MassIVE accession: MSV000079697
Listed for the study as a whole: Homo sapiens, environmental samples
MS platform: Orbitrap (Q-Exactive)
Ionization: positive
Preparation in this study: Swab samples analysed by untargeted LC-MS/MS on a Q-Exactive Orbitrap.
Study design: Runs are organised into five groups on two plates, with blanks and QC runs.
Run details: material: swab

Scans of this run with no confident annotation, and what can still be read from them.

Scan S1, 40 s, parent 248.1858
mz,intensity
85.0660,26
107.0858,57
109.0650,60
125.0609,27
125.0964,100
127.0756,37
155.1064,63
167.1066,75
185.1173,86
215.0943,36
Likely formula C12H22O4 ([M+NH4]+, ion C12H26NO4+). (p = 0.78).
Peak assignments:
185.1173: C10H17O3+ (loss of C2H9NO)
167.1066: C10H15O2+ (loss of C2H11NO2)
155.1064: C9H15O2+ (loss of C3H11NO2)
127.0756: C7H11O2+
109.0650: C7H9O+
107.0858: C8H11+

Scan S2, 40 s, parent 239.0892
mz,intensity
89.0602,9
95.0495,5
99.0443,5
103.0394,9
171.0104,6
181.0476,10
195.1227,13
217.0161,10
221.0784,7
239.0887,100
Ion formula C10H16NaO5+; adduct and structure open. This scan alone may not settle the call.

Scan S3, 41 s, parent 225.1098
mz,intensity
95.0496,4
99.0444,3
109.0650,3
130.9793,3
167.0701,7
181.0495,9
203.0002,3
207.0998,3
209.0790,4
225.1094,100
Likely formula C10H18O4 ([M+Na]+, ion C10H18NaO4+).

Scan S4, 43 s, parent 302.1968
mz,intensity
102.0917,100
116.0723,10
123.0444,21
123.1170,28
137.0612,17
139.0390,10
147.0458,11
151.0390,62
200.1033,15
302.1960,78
[M+H]+ of C15H27NO5; best candidate, uncertain: CC1(C)CC(OC(=O)CCC(=O)O)CC(C)(C)N1CCO. (p = 0.68).
Peak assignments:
302.1960: C15H28NO5+ (precursor)
151.0390: C8H7O3+
139.0390: C7H7O3+
123.1170: C9H15+
123.0444: C7H7O2+
102.0917: C5H12NO+
Structure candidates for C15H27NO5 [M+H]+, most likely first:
CC1(C)CC(OC(=O)CCC(=O)O)CC(C)(C)N1CCO (0.68)
something else (0.32)

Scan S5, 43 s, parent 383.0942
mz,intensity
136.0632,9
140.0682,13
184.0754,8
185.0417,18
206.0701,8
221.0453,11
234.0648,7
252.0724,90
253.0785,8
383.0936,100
Best ion formula, uncertain: C15H20NaO10+.

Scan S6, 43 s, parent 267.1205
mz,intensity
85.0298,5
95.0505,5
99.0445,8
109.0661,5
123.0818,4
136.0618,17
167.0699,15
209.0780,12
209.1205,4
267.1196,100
Best ion formula, uncertain: C12H20NaO5+. This scan alone may not settle the call.

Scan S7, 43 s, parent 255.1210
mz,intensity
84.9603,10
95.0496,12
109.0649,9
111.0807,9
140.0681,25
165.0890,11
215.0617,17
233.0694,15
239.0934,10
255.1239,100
By mass alone: 111.0807 C7H11O+, 109.0649 C7H9O+.

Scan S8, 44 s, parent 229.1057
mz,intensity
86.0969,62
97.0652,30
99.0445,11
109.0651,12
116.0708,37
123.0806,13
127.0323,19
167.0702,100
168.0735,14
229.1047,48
By mass alone: 109.0651 C7H9O+, 99.0445 C5H7O2+, 97.0652 C6H9O+, 86.0969 C5H12N+. Often a marker: 86.0969 (leucine or isoleucine immonium); isomers are possible.

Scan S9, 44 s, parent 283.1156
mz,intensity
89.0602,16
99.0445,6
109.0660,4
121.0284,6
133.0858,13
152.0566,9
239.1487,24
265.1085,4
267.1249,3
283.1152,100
By mass alone: 99.0445 C5H7O2+, 89.0602 C4H9O2+. Often a marker: 89.0602 (polyethylene glycol unit); isomers are possible.

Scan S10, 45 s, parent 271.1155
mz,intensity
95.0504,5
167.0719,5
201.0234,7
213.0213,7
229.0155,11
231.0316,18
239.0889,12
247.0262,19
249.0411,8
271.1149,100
Neutral losses: CH4O to 239.0889.

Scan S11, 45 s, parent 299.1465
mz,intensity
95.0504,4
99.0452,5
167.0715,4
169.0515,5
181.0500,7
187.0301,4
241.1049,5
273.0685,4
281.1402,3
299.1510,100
Unassigned.

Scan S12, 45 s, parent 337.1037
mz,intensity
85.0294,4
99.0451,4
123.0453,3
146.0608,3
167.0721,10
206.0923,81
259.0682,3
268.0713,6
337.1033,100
Ion formula C18H18NaO5+; adduct and structure open. This ion alone may not settle the call.

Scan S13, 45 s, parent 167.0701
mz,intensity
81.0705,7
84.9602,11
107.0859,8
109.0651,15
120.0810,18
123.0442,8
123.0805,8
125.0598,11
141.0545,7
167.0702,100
Neutral losses: C2H2O to 125.0598, C3H2O3 to 81.0705. By mass alone: 125.0598 C7H9O2+, 123.0442 C7H7O2+, 109.0651 C7H9O+, 107.0859 C8H11+, 81.0705 C6H9+.

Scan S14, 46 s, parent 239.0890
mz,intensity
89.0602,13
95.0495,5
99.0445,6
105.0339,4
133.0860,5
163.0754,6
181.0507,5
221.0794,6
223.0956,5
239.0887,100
Likely formula C10H16O5 ([M+Na]+, ion C10H16NaO5+).

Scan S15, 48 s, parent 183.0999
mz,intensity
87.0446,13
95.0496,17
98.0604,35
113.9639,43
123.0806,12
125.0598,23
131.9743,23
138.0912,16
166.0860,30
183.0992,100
By mass alone: 125.0598 C7H9O2+, 87.0446 C4H7O2+.
